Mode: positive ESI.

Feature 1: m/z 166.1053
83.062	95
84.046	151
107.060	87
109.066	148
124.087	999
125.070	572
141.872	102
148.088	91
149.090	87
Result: No formula scored well. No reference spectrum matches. Eluted at 9.9 min.

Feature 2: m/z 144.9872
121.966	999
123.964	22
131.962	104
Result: Reads as inorganic or metal-containing ion. Confidence 0.80. Eluted at 10.5 min.

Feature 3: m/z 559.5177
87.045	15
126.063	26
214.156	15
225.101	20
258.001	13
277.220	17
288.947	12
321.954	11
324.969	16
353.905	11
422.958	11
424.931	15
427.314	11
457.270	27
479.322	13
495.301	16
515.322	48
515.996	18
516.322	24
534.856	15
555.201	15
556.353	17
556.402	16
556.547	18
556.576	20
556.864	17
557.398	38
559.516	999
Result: Best ion formula, uncertain: C34H68N2NaO2+. This ion alone may not settle the call. Eluted at 10.4 min.

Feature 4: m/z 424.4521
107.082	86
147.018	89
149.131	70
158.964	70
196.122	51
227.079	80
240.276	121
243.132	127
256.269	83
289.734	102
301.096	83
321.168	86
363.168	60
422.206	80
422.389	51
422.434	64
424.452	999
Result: Best ion formula, uncertain: C28H58NO+. A better scan would help confirm this. Eluted at 10.0 min.

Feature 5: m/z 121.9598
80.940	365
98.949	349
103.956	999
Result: Reads as inorganic or metal-containing ion. Confidence 0.80. Eluted at 10.3 min.

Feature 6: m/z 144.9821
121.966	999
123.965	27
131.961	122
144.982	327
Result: Reads as inorganic or metal-containing ion. Confidence 0.80. Eluted at 10.2 min.

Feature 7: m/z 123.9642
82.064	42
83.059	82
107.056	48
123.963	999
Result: Reads as inorganic or metal-containing ion. A better scan would help confirm this. Confidence 0.68. Eluted at 10.4 min.

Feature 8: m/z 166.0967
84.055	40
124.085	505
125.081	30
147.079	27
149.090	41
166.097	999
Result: Neutral losses: C2H2O to 124.085. Low-mass fragments fit 84.055 C3H6N3+. No formula scored well. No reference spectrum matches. Eluted at 10.4 min.

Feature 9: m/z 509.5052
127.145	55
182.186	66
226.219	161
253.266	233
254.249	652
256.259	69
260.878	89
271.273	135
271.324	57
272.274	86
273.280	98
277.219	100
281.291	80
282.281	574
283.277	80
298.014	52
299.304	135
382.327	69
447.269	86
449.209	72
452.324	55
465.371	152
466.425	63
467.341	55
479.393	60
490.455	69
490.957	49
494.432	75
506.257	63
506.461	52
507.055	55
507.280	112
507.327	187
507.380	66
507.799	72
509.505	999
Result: Best ion formula, uncertain: C32H65N2O2+. A better scan would help confirm this. Eluted at 9.7 min.

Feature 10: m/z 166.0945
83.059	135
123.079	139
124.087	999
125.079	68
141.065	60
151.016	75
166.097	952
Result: Low-mass fragments fit 124.087 C6H10N3+. No formula scored well. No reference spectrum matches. Eluted at 10.2 min.

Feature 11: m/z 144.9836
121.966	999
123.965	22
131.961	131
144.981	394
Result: Best ion formula, uncertain: C5H2N2NaS+. A better scan would help confirm this. Much of the strong signal is not assigned to this ion. Eluted at 10.0 min.

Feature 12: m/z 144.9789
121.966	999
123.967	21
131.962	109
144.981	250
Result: Reads as inorganic or metal-containing ion. A better scan would help confirm this. Confidence 0.78. Eluted at 10.4 min.

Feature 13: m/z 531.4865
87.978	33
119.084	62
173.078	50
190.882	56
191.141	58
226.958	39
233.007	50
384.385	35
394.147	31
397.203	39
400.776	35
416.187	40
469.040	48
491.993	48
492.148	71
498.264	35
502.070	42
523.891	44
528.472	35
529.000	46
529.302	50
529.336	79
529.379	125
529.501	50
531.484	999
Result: Best ion formula, uncertain: C32H64N2NaO2+. This ion alone may not settle the call. Eluted at 9.7 min.

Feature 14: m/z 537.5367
281.296	204
282.279	999	C18H36NO+
283.283	225
284.284	39
299.305	240	C18H39N2O+
300.309	45
310.306	32
537.537	775	C34H69N2O2+ precursor
Result: C34H69N2O2+; most likely C34H68N2O2 as [M+H]+. No structure assigned. A better scan would help confirm this. Confidence 0.92. Eluted at 10.5 min.
Ranked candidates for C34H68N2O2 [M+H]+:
- N-[2-(hexadecanoylamino)ethyl]hexadecanamide, CCCCCCCCCCCCCCCC(=O)NCCNC(=O)CCCCCCCCCCCCCCC: 0.45
- other: 0.55

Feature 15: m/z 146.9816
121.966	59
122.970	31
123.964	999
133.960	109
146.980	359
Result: Reads as inorganic or metal-containing ion. Confidence 0.80. Eluted at 10.5 min.

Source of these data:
Species: Homo sapiens
MS platform: maXis
Study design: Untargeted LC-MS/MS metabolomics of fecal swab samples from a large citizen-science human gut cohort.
Sample metadata: clinical group: unhealthy (not otherwise specified); material: feces; extract: 90% ethanol, resuspended in 50% methanol
Title: AmericanGut3K dataset
